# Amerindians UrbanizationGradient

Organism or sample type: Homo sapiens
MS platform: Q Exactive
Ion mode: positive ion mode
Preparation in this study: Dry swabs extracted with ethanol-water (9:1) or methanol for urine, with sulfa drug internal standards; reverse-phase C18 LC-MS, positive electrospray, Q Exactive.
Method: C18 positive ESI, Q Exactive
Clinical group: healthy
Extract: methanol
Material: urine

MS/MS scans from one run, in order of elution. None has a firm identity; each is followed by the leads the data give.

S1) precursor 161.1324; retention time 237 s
57.0704 11 C4H9+ (C8H8 lost)
72.0812 10
81.0702 9 C6H9+ (C6H8 lost)
91.0544 25 C7H7+ (C5H10 lost)
93.0700 8 C7H9+ (C5H8 lost)
100.0758 25
105.0337 100
105.0700 41 C8H9+ (C4H8 lost)
118.0653 32
119.0857 60 C9H11+ (C3H6 lost)
133.1013 33 C10H13+ (C2H4 lost)
134.0602 9
144.0446 9
161.1328 96 C12H17+ precursor
Which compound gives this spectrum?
Ion formula probably C12H17+.

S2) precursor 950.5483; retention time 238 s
141.0183 55 C6H5O4+
145.1012 8 C11H13+
147.1170 6 C11H15+
159.0290 11 C6H7O5+
159.1171 5 C12H15+
161.1327 4 C12H17+
173.1327 4
199.1482 6 C15H19+
255.2108 100 C19H27+
256.2142 8
273.2211 99 C19H29O+
274.2244 8
291.2315 20 C19H31O2+
431.2432 19 C25H35O6+
What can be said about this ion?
[2M+NH4]+ of C25H38O8; a weak lead is Androsterone glucuronide, CC12CCC3C(CCC4CC(OC5OC(C(=O)O)C(O)C(O)C5O)CCC43C)C1CCC2=O or something close to it. Class: Steroids and steroid derivatives. Another ion of the same compound would help confirm this.

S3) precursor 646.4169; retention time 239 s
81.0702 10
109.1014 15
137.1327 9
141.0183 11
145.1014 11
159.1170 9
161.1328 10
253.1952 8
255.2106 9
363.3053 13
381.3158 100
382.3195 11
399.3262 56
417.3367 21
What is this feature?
Likely formula C33H56O11 ([M+NH4]+, ion C33H60NO11+).

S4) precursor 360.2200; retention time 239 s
60.0813 15 C3H10N+
67.0546 6 C5H7+
81.0702 12 C6H9+
85.0286 100 C4H5O2+
95.0856 8 C7H11+
109.1013 13 C8H13+
130.0864 25 C6H12NO2+
133.1013 8 C10H13+
151.1120 6 C10H15O+
253.1410 9
271.1695 10
289.1796 16
307.1901 13
360.2217 46 C18H34NO4S+ precursor
Annotation?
Ion formula probably C18H34NO4S+.

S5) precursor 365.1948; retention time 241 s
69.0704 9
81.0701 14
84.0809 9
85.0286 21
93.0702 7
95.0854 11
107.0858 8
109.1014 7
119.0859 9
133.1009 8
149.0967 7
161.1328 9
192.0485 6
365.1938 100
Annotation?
Fragments with one fitting formula: 161.1328 C12H17+, 149.0967 C10H13O+, 133.1009 C10H13+, 119.0859 C9H11+, 109.1014 C8H13+, 107.0858 C8H11+, 95.0854 C7H11+, 93.0702 C7H9+, 85.0286 C4H5O2+, 84.0809 C5H10N+, 81.0701 C6H9+, 69.0704 C5H9+. Commonly read as 84.0809 (lysine or pipecolate immonium), though other structures fit. No confident formula. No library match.

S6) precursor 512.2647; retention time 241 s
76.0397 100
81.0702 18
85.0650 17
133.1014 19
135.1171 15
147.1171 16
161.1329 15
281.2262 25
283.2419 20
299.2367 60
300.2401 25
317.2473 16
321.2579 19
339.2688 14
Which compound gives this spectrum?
Formula candidates: C29H38NO7+ (94% of fragment height). If C29H38NO7+: fragment formulas: 339.2688 C24H35O+, 321.2579 C24H33+, 317.2473 C21H33O2+, 299.2367 C21H31O+, 283.2419 C21H31+, 281.2262 C21H29+, 161.1329 C12H17+, 147.1171 C11H15+, 135.1171 C10H15+, 133.1014 C10H13+, 85.0650 C5H9O+, 81.0702 C6H9+, 76.0397 C2H6NO2+. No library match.

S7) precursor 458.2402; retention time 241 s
81.0702 56 C6H9+
87.0443 36 C4H7O2+
93.0701 55 C7H9+
95.0857 73 C7H11+
107.0857 39 C8H11+
133.1014 31 C10H13+
135.1170 100 C10H15+
137.1327 32 C10H17+
145.1015 33 C11H13+
149.1328 33 C11H17+
187.1485 76 C14H19+
229.1593 31 C16H21O+
247.1696 73 C16H23O2+
282.2066 48 C16H28NO3+ (C6H8O6 lost)
Which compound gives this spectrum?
Ion formula probably C22H36NO9+.

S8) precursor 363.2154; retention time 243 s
57.0705 26 C4H9+
69.0703 25 C5H9+
81.0702 30 C6H9+
85.0287 100 C4H5O2+
85.0650 19 C5H9O+
99.0806 25 C6H11O+
163.0757 24 C10H11O2+
205.0864 24 C12H13O3+ (C9H18O2 lost)
209.0811 22 C11H13O4+ (C10H18O lost)
261.1486 18 C16H21O3+ (C5H10O2 lost)
277.1433 22 C16H21O4+ (C5H10O lost)
279.1591 24 C16H23O4+ (C5H8O lost)
289.1433 69 C17H21O4+ (C4H10O lost)
345.2064 20 C21H29O4+ (H2O lost)
What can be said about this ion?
Ion formula probably C21H31O5+.
Chance of each structure for C21H30O5 [M+H]+: 46% Isohumulone, CC(C)=CCC(=O)C1(O)C(O)=C(C(=O)CC(C)C)C(=O)C1CC=C(C)C | 54% other
